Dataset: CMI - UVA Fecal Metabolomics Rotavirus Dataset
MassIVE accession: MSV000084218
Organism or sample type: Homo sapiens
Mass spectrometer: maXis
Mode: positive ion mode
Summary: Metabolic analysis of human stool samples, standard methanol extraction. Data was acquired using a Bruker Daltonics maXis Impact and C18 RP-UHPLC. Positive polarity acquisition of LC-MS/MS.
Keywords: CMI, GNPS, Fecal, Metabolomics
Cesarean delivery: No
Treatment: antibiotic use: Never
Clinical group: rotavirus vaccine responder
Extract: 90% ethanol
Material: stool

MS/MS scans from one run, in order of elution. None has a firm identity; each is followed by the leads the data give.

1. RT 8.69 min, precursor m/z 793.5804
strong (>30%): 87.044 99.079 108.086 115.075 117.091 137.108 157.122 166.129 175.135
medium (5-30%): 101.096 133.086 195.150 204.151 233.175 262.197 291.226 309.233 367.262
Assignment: Low-mass fragments fit 137.108 C8H13N2+, 87.044 C4H7O2+.

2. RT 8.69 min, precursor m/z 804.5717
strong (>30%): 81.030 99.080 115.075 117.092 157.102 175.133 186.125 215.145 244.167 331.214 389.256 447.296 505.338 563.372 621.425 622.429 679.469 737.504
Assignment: Low-mass fragments fit 157.102 C12H13+, 117.092 C6H13O2+.

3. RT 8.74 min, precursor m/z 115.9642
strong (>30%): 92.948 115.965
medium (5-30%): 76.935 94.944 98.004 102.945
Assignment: Reads as inorganic or metal-containing ion. (p = 0.65)

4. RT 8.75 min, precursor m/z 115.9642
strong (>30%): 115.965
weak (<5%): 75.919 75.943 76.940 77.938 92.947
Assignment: Reads as inorganic or metal-containing ion. (p = 0.65)

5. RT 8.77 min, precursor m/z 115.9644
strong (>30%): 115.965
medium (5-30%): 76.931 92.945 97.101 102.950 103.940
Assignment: Reads as inorganic or metal-containing ion. (p = 0.65)

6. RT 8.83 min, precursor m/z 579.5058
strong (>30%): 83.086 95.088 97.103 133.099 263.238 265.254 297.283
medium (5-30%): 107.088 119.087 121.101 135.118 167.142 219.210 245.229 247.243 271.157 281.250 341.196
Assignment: Low-mass fragments fit 83.086 C6H11+.

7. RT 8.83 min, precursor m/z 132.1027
strong (>30%): 86.096 [C5H12N+ (CH2O2 lost)]
medium (5-30%): 79.001 86.074 88.004 109.017 132.101 [precursor]
weak (<5%): 76.933 89.002 97.009 98.007 106.018 106.072 115.963 124.965
Assignment: [M+H]+ of C6H13NO2; a weak lead is Leucine, CC(C)CC(N)C(=O)O or something close to it. Likely class: Carboxylic acids and derivatives. (p = 0.51).
Structure candidates for C6H13NO2 [M+H]+, most likely first: Leucine, CC(C)CC(N)C(=O)O 0.51; Isoleucine, CCC(C)C(N)C(=O)O 0.07; something else 0.42

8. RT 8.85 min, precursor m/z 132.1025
strong (>30%): 86.096 [C5H12N+ (CH2O2 lost)]
medium (5-30%): 88.003 97.010 97.943 98.005 99.008 99.961 100.018 109.019 114.070 115.966 120.959 124.966 125.030 132.103 [precursor]
weak (<5%): 89.908
Assignment: [M+H]+ of C6H13NO2; a weak lead is Leucine, CC(C)CC(N)C(=O)O or something close to it. Likely class: Carboxylic acids and derivatives. This scan alone may not settle the call. (p = 0.55).
Structure candidates for C6H13NO2 [M+H]+, most likely first: Leucine, CC(C)CC(N)C(=O)O 0.55; Isoleucine, CCC(C)C(N)C(=O)O 0.10; something else 0.35

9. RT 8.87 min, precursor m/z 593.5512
strong (>30%): 247.244 [C18H31+] 265.255 311.296 [C20H39O2+]
medium (5-30%): 83.085 [C6H11+] 95.085 [C7H11+] 111.118 [C8H15+] 121.101 [C9H13+] 123.119 125.095 135.118 149.135 153.131 163.150 199.171 [C12H23O2+] 248.247 266.258 312.298 590.520
Assignment: Ion formula C38H73O4+; adduct and structure open. Likely class: Fatty Acyls. This scan alone may not settle the call. (p = 0.96)

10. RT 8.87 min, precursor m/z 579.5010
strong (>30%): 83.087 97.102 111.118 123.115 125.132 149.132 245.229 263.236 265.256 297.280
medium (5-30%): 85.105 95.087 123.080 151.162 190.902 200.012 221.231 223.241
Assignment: Tentative composition C36H67O5+.

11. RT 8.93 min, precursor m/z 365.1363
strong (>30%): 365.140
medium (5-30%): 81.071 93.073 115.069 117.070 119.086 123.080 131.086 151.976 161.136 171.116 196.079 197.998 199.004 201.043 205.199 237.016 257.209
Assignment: Tentative composition C20H22NaO5+. This scan alone may not settle the call.

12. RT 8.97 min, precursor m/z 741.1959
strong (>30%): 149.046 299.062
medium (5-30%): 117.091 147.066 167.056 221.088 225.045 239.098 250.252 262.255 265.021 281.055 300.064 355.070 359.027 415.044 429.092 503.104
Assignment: Reads as siloxane background ion. (p = 0.95)

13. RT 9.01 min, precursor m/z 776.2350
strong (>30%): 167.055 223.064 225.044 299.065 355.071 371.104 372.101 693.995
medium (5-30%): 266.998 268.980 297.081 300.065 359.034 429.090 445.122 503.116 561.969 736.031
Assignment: Reads as siloxane background ion. (p = 0.95)

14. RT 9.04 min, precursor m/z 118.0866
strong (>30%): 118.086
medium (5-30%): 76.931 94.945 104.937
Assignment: Ion formula C5H12NO2+; adduct and structure open. This scan alone may not settle the call.

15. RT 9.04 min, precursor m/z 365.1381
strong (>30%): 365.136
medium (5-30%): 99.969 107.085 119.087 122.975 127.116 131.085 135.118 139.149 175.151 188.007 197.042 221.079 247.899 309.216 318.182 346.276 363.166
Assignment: Tentative composition C20H22NaO5+. This scan alone may not settle the call.
